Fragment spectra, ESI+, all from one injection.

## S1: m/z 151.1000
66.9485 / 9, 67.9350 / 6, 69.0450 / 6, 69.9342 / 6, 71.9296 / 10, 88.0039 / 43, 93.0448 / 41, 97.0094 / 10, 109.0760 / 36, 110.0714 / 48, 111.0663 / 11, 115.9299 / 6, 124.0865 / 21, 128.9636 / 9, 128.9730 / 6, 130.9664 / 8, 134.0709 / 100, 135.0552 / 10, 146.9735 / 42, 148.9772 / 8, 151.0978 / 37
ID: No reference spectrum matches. Formula: undetermined. Elutes at 838 s.

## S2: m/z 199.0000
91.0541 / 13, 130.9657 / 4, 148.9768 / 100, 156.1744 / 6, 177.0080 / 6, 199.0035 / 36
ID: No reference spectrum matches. Formula: undetermined. Elutes at 830 s.

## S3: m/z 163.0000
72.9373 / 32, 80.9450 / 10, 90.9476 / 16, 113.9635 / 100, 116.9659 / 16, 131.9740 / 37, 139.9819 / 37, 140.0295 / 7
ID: Reads as inorganic or metal-containing ion. Elutes at 397 s.

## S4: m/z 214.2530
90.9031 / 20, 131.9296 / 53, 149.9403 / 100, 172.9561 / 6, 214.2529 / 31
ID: Tentative composition C14H32N+. Much of the strong signal is not assigned to this ion. Elutes at 144 s.

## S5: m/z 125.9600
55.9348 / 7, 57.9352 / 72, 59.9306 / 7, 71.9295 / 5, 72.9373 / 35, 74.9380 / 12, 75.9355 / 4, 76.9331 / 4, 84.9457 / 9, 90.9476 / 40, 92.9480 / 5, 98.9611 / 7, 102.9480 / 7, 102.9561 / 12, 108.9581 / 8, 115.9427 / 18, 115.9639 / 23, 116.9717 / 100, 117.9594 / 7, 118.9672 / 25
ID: Reads as inorganic or metal-containing ion. Elutes at 359 s.

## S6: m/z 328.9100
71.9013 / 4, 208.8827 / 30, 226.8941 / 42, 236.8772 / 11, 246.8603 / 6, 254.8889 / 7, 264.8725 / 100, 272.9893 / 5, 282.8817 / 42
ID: Reads as inorganic or metal-containing ion. Elutes at 872 s.

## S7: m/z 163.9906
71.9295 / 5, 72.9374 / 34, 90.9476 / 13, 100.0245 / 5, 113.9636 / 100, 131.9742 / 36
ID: Reads as inorganic or metal-containing ion. Elutes at 134 s.

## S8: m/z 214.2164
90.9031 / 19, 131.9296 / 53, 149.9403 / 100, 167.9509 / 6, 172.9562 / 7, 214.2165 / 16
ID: Reads as inorganic or metal-containing ion. Elutes at 154 s.

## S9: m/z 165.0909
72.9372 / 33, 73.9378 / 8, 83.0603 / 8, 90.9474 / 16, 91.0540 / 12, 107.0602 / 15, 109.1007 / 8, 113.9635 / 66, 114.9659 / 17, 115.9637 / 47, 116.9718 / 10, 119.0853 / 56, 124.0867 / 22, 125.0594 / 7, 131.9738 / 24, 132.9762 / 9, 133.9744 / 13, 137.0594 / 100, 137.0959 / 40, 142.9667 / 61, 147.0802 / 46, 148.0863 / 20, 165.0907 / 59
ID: C10H13O2+; most likely C10H12O2 as [M+H]+. No structure assigned. Much of the strong signal is not assigned to this ion. Elutes at 632 s.

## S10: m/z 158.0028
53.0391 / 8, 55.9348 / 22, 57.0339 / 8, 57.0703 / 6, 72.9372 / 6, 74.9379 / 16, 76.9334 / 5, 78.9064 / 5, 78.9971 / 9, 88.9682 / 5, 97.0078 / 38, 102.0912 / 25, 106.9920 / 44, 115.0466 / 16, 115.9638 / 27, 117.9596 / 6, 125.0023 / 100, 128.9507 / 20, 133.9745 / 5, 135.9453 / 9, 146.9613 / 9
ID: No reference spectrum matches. Formula: undetermined. Elutes at 60 s.

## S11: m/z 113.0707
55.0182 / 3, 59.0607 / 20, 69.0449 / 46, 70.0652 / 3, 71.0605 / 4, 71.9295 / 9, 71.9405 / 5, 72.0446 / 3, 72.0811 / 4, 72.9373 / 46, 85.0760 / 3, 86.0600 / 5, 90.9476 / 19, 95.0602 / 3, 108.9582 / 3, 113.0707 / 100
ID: C5H9N2O+; most likely C5H8N2O as [M+H]+. No structure assigned. Elutes at 832 s.

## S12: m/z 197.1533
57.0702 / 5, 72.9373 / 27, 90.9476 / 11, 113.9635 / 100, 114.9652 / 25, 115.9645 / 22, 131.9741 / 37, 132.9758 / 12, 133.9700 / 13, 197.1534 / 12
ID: Reads as inorganic or metal-containing ion. Elutes at 630 s.

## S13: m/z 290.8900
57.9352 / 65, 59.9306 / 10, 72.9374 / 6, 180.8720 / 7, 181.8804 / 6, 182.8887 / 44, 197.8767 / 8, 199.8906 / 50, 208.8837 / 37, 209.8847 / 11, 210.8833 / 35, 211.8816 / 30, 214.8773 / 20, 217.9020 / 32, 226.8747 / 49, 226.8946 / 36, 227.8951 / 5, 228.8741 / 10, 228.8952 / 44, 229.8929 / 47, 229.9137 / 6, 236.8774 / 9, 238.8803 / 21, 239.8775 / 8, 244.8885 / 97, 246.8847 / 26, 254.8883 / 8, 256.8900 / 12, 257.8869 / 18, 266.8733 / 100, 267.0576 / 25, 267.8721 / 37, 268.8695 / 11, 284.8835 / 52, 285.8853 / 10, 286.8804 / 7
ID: Reads as inorganic or metal-containing ion. Elutes at 840 s.

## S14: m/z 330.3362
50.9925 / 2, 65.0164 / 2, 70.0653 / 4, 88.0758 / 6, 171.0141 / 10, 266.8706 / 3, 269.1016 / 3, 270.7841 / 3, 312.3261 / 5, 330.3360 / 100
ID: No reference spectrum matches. Formula: undetermined. Precursor loses H2O to 312.3261. Elutes at 638 s.

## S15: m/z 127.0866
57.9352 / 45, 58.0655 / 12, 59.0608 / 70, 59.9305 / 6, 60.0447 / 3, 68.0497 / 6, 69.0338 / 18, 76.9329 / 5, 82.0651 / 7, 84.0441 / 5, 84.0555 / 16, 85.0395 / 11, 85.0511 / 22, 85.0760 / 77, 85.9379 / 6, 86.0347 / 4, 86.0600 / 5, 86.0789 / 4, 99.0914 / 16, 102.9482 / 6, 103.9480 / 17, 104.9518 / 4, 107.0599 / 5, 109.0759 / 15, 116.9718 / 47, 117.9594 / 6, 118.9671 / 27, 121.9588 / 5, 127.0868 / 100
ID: C6H11N2O+; most likely C6H10N2O as [M+H]+. No structure assigned. This scan alone may not settle the call. Elutes at 833 s.
Chance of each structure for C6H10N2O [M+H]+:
2,4-dimethyl-4,5-dihydro-1H-pyrimidin-6-one, CC1=NC(C)CC(=O)N1, p=0.44
2-methyl-1,4,5,6-tetrahydro-1,3-diazepin-7-one, CC1=NCCCC(=O)N1, p=0.03
none of these, p=0.53
Assigned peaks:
58.0655 C3H8N+
59.0608 C2H7N2+
60.0447 C2H6NO+
68.0497 C4H6N+
69.0338 C4H5O+
82.0651 C5H8N+
84.0441 C4H6NO+
85.0395 C3H5N2O+
85.0760 C4H9N2+
86.0600 C4H8NO+
99.0914 C5H11N2+
109.0759 C6H9N2+
127.0868 precursor

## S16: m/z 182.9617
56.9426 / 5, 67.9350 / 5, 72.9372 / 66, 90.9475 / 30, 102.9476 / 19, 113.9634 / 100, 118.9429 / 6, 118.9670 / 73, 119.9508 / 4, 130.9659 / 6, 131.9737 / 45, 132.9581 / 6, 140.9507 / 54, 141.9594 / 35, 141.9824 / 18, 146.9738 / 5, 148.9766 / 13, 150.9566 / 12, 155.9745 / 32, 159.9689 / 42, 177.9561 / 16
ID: Reads as inorganic or metal-containing ion. Elutes at 867 s.

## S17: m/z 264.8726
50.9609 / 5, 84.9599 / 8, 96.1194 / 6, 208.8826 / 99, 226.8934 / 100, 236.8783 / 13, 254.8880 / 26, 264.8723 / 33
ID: Reads as inorganic or metal-containing ion. Elutes at 392 s.

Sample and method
Instrument: Q Exactive
Method: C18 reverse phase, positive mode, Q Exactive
Run type: blank
Title: ONR Primary - Stool
Accession: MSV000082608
